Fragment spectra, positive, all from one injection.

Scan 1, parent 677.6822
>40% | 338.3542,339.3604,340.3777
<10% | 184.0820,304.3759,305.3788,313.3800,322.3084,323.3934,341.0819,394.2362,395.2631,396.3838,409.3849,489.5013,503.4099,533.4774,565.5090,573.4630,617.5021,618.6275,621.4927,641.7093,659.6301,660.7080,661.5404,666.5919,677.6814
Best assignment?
Best ion formula, uncertain: C44H87N2O2+. The selected precursor is its M+2 isotope peak. RT 38.5 min.

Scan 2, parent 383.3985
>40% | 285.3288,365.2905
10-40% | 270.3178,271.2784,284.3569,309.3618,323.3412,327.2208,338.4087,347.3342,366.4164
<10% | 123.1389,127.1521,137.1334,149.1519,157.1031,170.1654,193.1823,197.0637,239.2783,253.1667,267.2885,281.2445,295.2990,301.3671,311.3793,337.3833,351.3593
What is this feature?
Ion formula C24H51N2O+; adduct and structure open. This scan alone may not settle the call. Some main peaks are unassigned, so the spectrum may be mixed. RT 38.5 min.

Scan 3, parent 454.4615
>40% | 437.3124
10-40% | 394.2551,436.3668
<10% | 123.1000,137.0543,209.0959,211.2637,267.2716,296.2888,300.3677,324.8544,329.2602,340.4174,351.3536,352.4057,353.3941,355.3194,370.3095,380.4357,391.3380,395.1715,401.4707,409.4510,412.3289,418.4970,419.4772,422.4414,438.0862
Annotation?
Best ion formula, uncertain: C29H60NO2+. This scan alone may not settle the call. Some main peaks are unassigned, so the spectrum may be mixed. RT 38.6 min.

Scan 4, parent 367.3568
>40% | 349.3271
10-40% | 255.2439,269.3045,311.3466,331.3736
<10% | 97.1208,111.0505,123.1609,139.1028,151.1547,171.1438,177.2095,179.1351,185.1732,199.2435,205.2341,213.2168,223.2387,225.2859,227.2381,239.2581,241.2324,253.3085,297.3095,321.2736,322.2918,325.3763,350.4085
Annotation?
Best ion formula, uncertain: C24H47O2+. Some main peaks are unassigned, so the spectrum may be mixed. RT 38.6 min.

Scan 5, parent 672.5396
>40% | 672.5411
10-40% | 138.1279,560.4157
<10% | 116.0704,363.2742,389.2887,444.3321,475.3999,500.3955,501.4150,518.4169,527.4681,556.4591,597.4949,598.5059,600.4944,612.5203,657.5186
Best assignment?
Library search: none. Ranked ion formulas (unconfirmed): C38H74NO8+ (100% of fragment height). If right, neutral C38H73NO8, [M+H]+. Under C38H74NO8+: main product ions: 612.5203 C36H70NO6+, 598.5059 C35H68NO6+, 560.4157 C30H58NO8+, 556.4591 C32H62NO6+, 527.4681 C32H63O5+, 501.4150 C29H57O6+, 500.3955 C28H54NO6+, 475.3999 C27H55O6+, 389.2887 C21H41O6+, 363.2742 C19H39O6+, 138.1279 C9H16N+, 116.0704 C5H10NO2+. Losses from the precursor: C2H4O2 to 612.5203. RT 38.6 min.

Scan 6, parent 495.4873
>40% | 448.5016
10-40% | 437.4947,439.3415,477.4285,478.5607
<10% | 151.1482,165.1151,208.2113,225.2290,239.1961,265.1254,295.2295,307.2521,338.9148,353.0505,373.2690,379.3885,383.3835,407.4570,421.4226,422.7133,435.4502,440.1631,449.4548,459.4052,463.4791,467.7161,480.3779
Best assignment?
Ion formula C31H63N2O2+; adduct and structure open. This scan alone may not settle the call. Some main peaks are unassigned, so the spectrum may be mixed. RT 38.7 min.

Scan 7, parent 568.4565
>40% | 368.3523 [C23H46NO2+]
10-40% | 123.1168 [C9H15+],568.4563 [precursor]
<10% | 102.0911,104.1068,311.2943 [C20H39O2+],328.3210,394.3680 [C25H48NO2+ (loss of C8H14O4)],450.4304
What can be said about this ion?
Ion C33H62NO6+, likely [M+H]+ of C33H61NO6; structure open. RT 38.7 min.
Candidates for C33H61NO6 [M+H]+, with the chance of each: CCCCCCCCCCCCCCCCCC(=O)OCCN1C(C)(C)CC(OC(=O)CCC(=O)O)CC1(C)C (in silico): 21%; other: 79%

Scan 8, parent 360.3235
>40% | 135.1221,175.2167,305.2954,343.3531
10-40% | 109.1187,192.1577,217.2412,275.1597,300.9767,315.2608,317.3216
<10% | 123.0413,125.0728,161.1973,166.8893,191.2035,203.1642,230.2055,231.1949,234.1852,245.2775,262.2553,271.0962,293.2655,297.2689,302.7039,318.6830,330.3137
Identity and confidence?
Ion formula C22H43NNaO+; adduct and structure open. This ion alone may not settle the call. Some main peaks are unassigned, so the spectrum may be mixed. RT 38.8 min.

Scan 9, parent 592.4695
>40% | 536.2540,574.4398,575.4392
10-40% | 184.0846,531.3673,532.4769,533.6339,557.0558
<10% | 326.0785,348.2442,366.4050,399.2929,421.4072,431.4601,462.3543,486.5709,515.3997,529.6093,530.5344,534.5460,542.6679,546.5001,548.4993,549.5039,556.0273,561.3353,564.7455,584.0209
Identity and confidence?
Ion formula C32H67NO6P+; adduct and structure open. This scan alone may not settle the call. RT 38.9 min.

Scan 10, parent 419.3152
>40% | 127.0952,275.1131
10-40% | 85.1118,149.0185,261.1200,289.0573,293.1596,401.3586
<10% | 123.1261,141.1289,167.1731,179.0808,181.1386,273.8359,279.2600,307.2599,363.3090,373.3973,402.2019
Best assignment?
Ion formula C26H43O4+; adduct and structure open. This scan alone may not settle the call. Some main peaks are unassigned, so the spectrum may be mixed. RT 39.0 min.

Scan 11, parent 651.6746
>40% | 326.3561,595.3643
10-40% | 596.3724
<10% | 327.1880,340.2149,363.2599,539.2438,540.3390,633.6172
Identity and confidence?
Best ion formula, uncertain: C42H87N2O2+. This scan alone may not settle the call. RT 39.0 min.

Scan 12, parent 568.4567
>40% | 368.3524 [C23H46NO2+]
10-40% | 123.1169 [C9H15+],568.4565 [precursor]
<10% | 102.0911,104.1069,311.2945 [C20H39O2+],328.3213,394.3680 [C25H48NO2+ (loss of C8H14O4)],450.4300
Identity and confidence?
Ion C33H62NO6+, likely [M+H]+ of C33H61NO6; structure open. RT 39.8 min.
Candidates for C33H61NO6 [M+H]+, with the chance of each: CCCCCCCCCCCCCCCCCC(=O)OCCN1C(C)(C)CC(OC(=O)CCC(=O)O)CC1(C)C (in silico): 21%; other: 79%

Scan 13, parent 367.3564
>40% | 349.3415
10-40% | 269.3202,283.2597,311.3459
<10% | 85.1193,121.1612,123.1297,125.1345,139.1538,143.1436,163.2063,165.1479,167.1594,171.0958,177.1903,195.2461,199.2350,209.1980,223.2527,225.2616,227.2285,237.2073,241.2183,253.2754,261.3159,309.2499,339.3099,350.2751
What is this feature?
Best ion formula, uncertain: C24H47O2+. RT 39.8 min.

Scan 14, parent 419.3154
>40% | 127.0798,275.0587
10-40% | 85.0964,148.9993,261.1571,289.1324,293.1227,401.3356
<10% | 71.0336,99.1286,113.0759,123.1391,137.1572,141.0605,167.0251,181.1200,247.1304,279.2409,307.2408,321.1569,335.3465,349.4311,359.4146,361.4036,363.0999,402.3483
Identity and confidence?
Best ion formula, uncertain: C26H43O4+. This scan alone may not settle the call. Some main peaks are unassigned, so the spectrum may be mixed. RT 40.0 min.

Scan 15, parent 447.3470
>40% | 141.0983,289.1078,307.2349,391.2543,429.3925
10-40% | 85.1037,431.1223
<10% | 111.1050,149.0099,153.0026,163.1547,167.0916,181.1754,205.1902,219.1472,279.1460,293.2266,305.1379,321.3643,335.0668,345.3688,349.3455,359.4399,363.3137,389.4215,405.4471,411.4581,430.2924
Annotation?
Best ion formula, uncertain: C28H47O4+. Some main peaks are unassigned, so the spectrum may be mixed. RT 40.3 min.

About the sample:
Organism or sample type: Homo sapiens
Instrument: LTQ Orbitrap Velos
Treatment: mock infection
Time: 48 h
Extract: MPLEx chloroform phase (lipids)
Method: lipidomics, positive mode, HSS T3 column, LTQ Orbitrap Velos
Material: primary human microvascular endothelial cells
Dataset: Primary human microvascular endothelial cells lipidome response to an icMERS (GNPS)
